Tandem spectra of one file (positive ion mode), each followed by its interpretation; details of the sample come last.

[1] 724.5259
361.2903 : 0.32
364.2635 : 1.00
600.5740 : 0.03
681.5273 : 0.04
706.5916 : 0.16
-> Tentative composition C41H75NO7P+. Likely class: Glycerophospholipids. This scan alone may not settle the call. Eluted at 3130 s.
Fragment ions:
- 364.2635 C25H34NO+

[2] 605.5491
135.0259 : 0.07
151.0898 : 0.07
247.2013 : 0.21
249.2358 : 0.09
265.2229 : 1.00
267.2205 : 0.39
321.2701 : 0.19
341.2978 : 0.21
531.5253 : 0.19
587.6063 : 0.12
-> Ion formula C39H73O4+; adduct and structure open. This scan alone may not settle the call. Some main peaks are unassigned, so the spectrum may be mixed. Eluted at 3128 s.

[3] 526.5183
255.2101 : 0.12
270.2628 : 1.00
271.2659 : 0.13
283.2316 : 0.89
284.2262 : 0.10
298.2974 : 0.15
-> Ion formula C33H68NO3+; adduct and structure open. This scan alone may not settle the call. Eluted at 3158 s.

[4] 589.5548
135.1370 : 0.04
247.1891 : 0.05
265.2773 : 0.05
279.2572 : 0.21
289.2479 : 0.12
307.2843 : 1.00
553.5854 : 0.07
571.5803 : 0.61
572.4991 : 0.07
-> Ion formula C39H73O3+; adduct and structure open. This scan alone may not settle the call. Some main peaks are unassigned, so the spectrum may be mixed. Eluted at 3176 s.

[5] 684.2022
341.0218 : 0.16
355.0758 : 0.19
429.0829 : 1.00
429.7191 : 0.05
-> Likely siloxane background ion. This scan alone may not settle the call. Eluted at 3090 s.

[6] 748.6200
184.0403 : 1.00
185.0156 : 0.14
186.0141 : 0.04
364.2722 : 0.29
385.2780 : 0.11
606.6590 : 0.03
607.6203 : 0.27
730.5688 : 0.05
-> Tentative composition C42H87NO7P+. This scan alone may not settle the call. Eluted at 3157 s.

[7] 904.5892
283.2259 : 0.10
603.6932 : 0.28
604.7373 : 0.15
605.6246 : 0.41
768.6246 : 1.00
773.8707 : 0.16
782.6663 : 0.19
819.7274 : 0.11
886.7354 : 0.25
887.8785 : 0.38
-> Tentative composition C47H87NO13P+. Eluted at 3093 s.

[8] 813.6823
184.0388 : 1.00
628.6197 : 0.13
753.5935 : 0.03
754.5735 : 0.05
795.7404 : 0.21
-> Tentative composition C47H94N2O6P+. This scan alone may not settle the call. Eluted at 3173 s.
Fragment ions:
- 184.0388 C11H6NO2+

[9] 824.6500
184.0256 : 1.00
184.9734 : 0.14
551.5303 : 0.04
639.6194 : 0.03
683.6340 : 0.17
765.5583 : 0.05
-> Tentative composition C48H91NO7P+. This scan alone may not settle the call. Eluted at 3018 s.

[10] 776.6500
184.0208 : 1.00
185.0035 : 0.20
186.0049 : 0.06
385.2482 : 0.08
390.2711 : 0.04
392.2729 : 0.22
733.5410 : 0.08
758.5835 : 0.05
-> Tentative composition C44H91NO7P+. This scan alone may not settle the call. Some main peaks are unassigned, so the spectrum may be mixed. Eluted at 3158 s.

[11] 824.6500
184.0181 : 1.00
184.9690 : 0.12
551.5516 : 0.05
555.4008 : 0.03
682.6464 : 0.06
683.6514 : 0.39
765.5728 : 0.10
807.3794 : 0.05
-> Tentative composition C48H91NO7P+. This scan alone may not settle the call. Some main peaks are unassigned, so the spectrum may be mixed. Eluted at 3083 s.

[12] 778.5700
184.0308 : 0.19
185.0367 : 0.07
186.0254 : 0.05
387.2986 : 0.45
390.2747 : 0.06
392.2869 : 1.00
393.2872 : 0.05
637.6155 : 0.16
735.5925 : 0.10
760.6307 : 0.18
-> Tentative composition C45H81NO7P+. This scan alone may not settle the call. Eluted at 3171 s.

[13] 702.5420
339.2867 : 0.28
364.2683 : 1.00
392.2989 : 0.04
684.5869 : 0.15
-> Tentative composition C39H77NO7P+. Eluted at 3153 s.

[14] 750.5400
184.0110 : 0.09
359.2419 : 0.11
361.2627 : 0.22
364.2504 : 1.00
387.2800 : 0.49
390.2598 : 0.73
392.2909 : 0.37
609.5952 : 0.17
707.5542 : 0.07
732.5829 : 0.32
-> Tentative composition C43H77NO7P+. This scan alone may not settle the call. Eluted at 3107 s.

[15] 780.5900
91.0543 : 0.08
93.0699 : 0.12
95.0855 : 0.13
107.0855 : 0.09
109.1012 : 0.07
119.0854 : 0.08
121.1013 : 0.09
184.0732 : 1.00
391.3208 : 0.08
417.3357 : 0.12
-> C45H83NO7P+; most likely C45H82NO7P as [M+H]+. No structure assigned. Likely class: Glycerophospholipids. Eluted at 3060 s.
Fragment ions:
- 417.3357 C27H45O3+
- 391.3208 C25H43O3+
- 184.0732 C5H15NO4P+
- 121.1013 C9H13+
- 119.0854 C9H11+
- 109.1012 C8H13+
- 107.0855 C8H11+
- 95.0855 C7H11+
- 93.0699 C7H9+
- 91.0543 C7H7+

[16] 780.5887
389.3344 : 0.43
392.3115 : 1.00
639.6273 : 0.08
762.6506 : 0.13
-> Tentative composition C45H83NO7P+. Eluted at 3127 s.

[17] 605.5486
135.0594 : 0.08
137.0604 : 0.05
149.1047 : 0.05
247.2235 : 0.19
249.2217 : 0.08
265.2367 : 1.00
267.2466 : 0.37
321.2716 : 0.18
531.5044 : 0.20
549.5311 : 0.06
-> Tentative composition C39H73O4+. This scan alone may not settle the call. Some main peaks are unassigned, so the spectrum may be mixed. Eluted at 3065 s.

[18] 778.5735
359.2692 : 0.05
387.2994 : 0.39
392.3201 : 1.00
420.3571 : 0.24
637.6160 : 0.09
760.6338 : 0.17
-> Tentative composition C45H81NO7P+. This scan alone may not settle the call. Eluted at 3070 s.

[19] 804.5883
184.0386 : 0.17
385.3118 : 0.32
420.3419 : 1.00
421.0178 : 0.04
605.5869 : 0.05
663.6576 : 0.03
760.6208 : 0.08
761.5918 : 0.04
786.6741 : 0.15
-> Ion formula C47H83NO7P+; adduct and structure open. This scan alone may not settle the call. Eluted at 3145 s.

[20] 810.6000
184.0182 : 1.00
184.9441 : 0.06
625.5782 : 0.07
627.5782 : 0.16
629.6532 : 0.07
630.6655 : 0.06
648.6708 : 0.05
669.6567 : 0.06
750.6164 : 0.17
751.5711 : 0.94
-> Tentative composition C46H85NO8P+. This scan alone may not settle the call. Eluted at 3152 s.

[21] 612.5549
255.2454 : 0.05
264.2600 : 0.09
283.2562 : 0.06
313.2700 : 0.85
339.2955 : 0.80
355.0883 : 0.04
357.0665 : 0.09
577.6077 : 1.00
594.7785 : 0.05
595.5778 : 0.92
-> Ion formula C37H74NO5+; adduct and structure open. Some main peaks are unassigned, so the spectrum may be mixed. Eluted at 3187 s.

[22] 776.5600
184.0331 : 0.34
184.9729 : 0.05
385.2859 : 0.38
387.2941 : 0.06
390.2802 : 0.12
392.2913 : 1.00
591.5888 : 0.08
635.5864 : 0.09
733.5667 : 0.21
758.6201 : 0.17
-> Tentative composition C45H79NO7P+. This scan alone may not settle the call. Eluted at 3086 s.
Fragment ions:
- 392.2913 C20H43NO4P+
- 390.2802 C27H36NO+
- 385.2859 C22H42O3P+

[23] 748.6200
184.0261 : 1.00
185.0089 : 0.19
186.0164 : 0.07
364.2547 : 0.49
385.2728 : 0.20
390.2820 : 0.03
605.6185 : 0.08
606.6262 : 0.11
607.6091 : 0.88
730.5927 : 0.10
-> Tentative composition C42H87NO7P+. This scan alone may not settle the call. Eluted at 3099 s.

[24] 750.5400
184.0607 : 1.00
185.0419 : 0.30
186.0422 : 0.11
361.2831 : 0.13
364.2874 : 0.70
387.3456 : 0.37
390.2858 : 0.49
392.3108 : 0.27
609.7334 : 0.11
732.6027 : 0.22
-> Tentative composition C43H77NO7P+. This scan alone may not settle the call. Eluted at 3175 s.
Fragment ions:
- 387.3456 C23H47O4+
- 184.0607 C8H10NO4+

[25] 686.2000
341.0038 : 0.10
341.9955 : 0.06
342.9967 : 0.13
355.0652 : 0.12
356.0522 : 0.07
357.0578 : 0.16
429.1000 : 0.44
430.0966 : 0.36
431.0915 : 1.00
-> Likely siloxane background ion. This scan alone may not settle the call. Eluted at 3096 s.

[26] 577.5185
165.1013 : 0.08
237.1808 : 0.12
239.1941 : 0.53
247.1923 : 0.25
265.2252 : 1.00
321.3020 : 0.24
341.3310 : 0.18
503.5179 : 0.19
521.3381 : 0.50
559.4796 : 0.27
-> Tentative composition C37H69O4+. This scan alone may not settle the call. Some main peaks are unassigned, so the spectrum may be mixed. Eluted at 3073 s.

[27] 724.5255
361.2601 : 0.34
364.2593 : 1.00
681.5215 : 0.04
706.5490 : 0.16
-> Tentative composition C41H75NO7P+. Eluted at 3061 s.
Fragment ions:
- 681.5215 C40H74O6P+ loss of HNCO
- 364.2593 C22H36O4+•
- 361.2601 C22H35NO3+•

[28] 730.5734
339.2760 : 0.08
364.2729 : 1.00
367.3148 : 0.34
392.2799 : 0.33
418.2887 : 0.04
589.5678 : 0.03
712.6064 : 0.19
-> Ion formula C41H81NO7P+; adduct and structure open. Likely class: Glycerophospholipids. This scan alone may not settle the call. Eluted at 3150 s.
Fragment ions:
- 392.2799 C23H38NO4+

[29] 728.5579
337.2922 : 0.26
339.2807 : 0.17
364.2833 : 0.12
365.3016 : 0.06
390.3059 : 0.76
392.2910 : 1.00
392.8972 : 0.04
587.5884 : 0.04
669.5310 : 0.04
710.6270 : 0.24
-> Tentative composition C41H79NO7P+. Likely class: Glycerophospholipids. Eluted at 3062 s.
Fragment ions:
- 392.2910 C20H43NO4P+
- 364.2833 C22H38NO3+

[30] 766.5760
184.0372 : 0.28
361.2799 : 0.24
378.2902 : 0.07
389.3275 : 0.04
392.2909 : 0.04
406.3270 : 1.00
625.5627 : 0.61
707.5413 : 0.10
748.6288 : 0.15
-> Tentative composition C44H81NO7P+. This scan alone may not settle the call. Eluted at 3082 s.

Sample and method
Source: Homo sapiens
Mass spectrometer: LTQ Orbitrap Velos
Preparation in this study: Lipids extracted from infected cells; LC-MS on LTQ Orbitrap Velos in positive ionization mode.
This injection: treatment: icSARS-CoV delta ORF6 mutant infection; strain: 2B4; dose: MOI 5; time: 24 h post-infection; material: cells; method: lipidomics, positive ionization, LTQ Orbitrap Velos
Project: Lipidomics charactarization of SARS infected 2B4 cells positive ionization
Tags: proteomics
MassIVE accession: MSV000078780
